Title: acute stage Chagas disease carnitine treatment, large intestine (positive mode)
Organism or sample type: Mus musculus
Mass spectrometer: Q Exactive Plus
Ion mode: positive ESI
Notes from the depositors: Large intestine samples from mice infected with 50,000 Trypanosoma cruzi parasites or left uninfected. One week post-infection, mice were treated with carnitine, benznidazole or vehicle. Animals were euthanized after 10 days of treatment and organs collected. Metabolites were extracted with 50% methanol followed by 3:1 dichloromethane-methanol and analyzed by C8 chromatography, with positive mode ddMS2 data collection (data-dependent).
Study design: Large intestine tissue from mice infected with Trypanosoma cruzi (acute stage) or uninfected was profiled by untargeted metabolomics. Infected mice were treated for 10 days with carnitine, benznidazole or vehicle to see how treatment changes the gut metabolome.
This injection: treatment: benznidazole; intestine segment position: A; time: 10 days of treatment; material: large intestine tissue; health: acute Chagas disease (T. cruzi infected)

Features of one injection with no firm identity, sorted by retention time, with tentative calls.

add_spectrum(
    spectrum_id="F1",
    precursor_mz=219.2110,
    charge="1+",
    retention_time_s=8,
    data=[(219.210, 41, "C16H27+ precursor"), (135.117, 35, "C10H15+ loss of C6H12"), (121.101, 48, "C9H13+ loss of C7H14"), (119.086, 29, "C9H11+ loss of C7H16"), (117.070, 19), (109.101, 40, "C8H13+ loss of C8H14"), (107.086, 50, "C8H11+ loss of C8H16"), (105.070, 28, "C8H9+ loss of C8H18"), (95.086, 85, "C7H11+ loss of C9H16"), (93.070, 60, "C7H9+ loss of C9H18"), (91.058, 39), (91.054, 21, "C7H7+ loss of C9H20"), (81.070, 98, "C6H9+ loss of C10H18"), (79.055, 60, "C6H7+ loss of C10H20"), (73.047, 100), (69.070, 36, "C5H9+ loss of C11H18"), (67.055, 78, "C5H7+ loss of C11H20"), (55.055, 28, "C4H7+ loss of C12H20")]
)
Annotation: The ion is C16H27+. Confidence 1.00.
Structure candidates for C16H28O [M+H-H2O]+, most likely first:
- 1-(2-ethylcyclopropyl)undeca-2,4-dien-6-ol, CCCCCC(O)C=CC=CCC1CC1CC, p=0.08
- CCC=CCC=CC=CC(O)CCCCCC (in silico), p=0.04
- none of these, p=0.88

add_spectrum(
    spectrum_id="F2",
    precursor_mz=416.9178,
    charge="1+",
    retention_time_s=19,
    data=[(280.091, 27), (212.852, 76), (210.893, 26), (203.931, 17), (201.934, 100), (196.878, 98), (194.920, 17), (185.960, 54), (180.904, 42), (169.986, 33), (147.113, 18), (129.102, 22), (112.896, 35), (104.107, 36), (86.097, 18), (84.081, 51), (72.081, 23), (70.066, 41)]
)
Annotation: Reads as inorganic or metal-containing ion. Confidence 0.65.

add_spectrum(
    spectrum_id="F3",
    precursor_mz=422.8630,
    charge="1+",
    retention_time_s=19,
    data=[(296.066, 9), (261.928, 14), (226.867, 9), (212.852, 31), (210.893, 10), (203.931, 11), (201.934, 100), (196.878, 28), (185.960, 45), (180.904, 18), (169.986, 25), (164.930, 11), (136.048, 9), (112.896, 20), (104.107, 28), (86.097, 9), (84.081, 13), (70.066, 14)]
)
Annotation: By mass alone: 104.107 C5H14NO+, 86.097 C5H12N+, 84.081 C5H10N+, 70.066 C4H8N+. Formula: undetermined. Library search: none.

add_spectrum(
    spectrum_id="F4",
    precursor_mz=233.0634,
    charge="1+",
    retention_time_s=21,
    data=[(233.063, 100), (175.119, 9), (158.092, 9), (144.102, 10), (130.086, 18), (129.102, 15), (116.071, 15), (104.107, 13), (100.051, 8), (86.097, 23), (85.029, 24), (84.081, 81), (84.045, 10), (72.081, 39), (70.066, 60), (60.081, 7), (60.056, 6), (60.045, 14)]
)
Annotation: By mass alone: 100.051 C3H6N3O+, 84.045 C4H6NO+, 70.066 C4H8N+, 60.045 C2H6NO+. Formula: undetermined. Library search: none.

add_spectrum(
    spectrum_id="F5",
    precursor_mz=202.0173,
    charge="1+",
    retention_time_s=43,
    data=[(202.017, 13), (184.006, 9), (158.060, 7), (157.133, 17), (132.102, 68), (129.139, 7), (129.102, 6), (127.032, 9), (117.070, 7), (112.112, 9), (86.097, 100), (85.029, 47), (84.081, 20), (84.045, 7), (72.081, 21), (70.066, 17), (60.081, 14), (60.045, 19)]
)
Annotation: By mass alone: 85.029 C4H5O2+, 84.045 C4H6NO+, 60.045 C2H6NO+. Formula: undetermined. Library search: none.

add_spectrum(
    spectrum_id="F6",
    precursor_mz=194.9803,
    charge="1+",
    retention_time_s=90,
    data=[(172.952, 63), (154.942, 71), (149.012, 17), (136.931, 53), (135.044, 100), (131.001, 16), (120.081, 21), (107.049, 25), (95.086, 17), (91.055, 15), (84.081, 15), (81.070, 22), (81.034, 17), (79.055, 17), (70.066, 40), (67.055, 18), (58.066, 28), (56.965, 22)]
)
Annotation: Formula: undetermined. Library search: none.

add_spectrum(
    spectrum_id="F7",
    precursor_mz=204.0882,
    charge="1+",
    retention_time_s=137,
    data=[(188.071, 15), (146.060, 16), (144.065, 24, "C6H10NO3+ loss of C2H4O2"), (138.055, 39, "C7H8NO2+ loss of CH6O3"), (136.062, 22, "C4H10NO4+ loss of C4H4O"), (129.139, 81), (126.055, 34, "C6H8NO2+ loss of C2H6O3"), (120.081, 15), (112.112, 100), (98.060, 15, "C5H8NO+ loss of C3H6O4"), (96.045, 14, "C5H6NO+ loss of C3H8O4"), (86.097, 23, "C5H12N+ loss of C3H2O5"), (85.029, 51, "C4H5O2+ loss of C4H9NO3"), (84.081, 56, "C5H10N+ loss of C3H4O5"), (84.045, 28, "C4H6NO+ loss of C4H8O4"), (72.081, 15, "C4H10N+ loss of C4H4O5"), (60.045, 27, "C2H6NO+ loss of C6H8O4"), (58.066, 12, "C3H8N+ loss of C5H6O5")]
)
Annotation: Best ion formula, uncertain: C8H14NO5+. Confidence 0.65.
Structure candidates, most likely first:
- N-Acetyl-glucopyranosylamine, CC(=O)NC1OC(CO)C(O)C(O)C1O as [M+H-H2O]+, p=0.28
- CC1=NC2C(O1)OC(CO)C(O)C2O as [M+H]+, p=0.05
- none of these, p=0.67

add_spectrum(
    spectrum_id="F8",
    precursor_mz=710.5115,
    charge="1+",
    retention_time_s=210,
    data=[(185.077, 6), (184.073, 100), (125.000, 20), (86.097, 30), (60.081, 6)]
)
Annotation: By mass alone: 86.097 C5H12N+, 60.081 C3H10N+. Formula candidates: C38H74NNaO7P+ (score 0.11, explains 92%). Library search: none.

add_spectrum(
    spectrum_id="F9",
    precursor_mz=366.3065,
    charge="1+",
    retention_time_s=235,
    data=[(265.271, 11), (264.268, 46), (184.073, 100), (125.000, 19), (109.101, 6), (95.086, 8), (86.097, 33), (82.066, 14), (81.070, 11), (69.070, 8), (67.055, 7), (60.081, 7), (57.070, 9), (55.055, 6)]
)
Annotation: By mass alone: 109.101 C8H13+, 95.086 C7H11+, 86.097 C5H12N+, 82.066 C5H8N+, 81.070 C6H9+, 69.070 C5H9+, 67.055 C5H7+, 60.081 C3H10N+, 57.070 C4H9+, 55.055 C4H7+. Formula: undetermined. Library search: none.

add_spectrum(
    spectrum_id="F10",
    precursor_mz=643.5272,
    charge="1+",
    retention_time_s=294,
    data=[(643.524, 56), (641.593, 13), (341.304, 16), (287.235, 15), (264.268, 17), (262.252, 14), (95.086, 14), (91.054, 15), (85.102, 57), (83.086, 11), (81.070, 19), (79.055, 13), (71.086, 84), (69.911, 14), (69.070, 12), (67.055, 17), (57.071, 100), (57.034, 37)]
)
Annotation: By mass alone: 95.086 C7H11+, 91.054 C7H7+, 85.102 C6H13+, 83.086 C6H11+, 81.070 C6H9+, 79.055 C6H7+, 71.086 C5H11+, 69.070 C5H9+, 67.055 C5H7+, 57.071 C4H9+, 57.034 C3H5O+. Formula candidates: C36H71N2O7+ (score 0.21, explains 88%). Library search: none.

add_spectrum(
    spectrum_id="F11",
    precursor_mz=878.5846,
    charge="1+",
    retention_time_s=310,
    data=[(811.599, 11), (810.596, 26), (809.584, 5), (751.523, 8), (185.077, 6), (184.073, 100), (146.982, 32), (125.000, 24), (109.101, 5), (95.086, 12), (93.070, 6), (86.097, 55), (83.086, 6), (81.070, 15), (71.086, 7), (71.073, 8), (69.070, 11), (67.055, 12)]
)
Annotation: By mass alone: 109.101 C8H13+, 95.086 C7H11+, 93.070 C7H9+, 86.097 C5H12N+, 83.086 C6H11+, 81.070 C6H9+, 71.086 C5H11+, 69.070 C5H9+, 67.055 C5H7+. Formula: undetermined. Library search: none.

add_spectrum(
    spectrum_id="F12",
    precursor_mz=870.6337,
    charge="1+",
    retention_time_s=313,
    data=[(868.680, 5), (812.559, 5, "C46H80NNaO7P+ loss of C4H10"), (811.560, 14, "C47H81NaO7P+ loss of C3H9N"), (593.275, 13), (533.254, 15, "C26H41NNaO7P+•"), (184.073, 100), (146.982, 17, "C2H5NaO4P+"), (125.000, 22), (95.086, 9, "C7H11+"), (93.070, 5, "C7H9+"), (91.055, 5, "C7H7+"), (86.097, 57, "C5H12N+"), (81.070, 11, "C6H9+"), (79.055, 5, "C6H7+"), (71.086, 8, "C5H11+"), (71.073, 7), (69.070, 6, "C5H9+"), (67.055, 10, "C5H7+")]
)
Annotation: Best ion formula, uncertain: C50H90NNaO7P+. Another ion of the same compound would help confirm this. Confidence 0.83.

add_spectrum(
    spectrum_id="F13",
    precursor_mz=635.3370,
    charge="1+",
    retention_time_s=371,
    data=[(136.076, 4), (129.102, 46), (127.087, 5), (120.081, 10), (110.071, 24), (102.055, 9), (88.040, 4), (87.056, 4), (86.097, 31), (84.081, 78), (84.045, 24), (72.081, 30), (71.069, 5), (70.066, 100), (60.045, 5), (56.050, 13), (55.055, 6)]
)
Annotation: By mass alone: 120.081 C8H10N+, 110.071 C5H8N3+, 102.055 C4H8NO2+, 86.097 C5H12N+, 84.081 C5H10N+, 84.045 C4H6NO+, 72.081 C4H10N+, 70.066 C4H8N+, 60.045 C2H6NO+, 56.050 C3H6N+, 55.055 C4H7+. Formula: undetermined. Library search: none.

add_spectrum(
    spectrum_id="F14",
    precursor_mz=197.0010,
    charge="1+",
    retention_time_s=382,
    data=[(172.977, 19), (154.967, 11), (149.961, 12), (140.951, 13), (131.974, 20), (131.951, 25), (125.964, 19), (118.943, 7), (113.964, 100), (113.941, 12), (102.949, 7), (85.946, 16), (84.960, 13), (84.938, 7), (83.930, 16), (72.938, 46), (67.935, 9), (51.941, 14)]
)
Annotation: Reads as inorganic or metal-containing ion. Confidence 0.80.
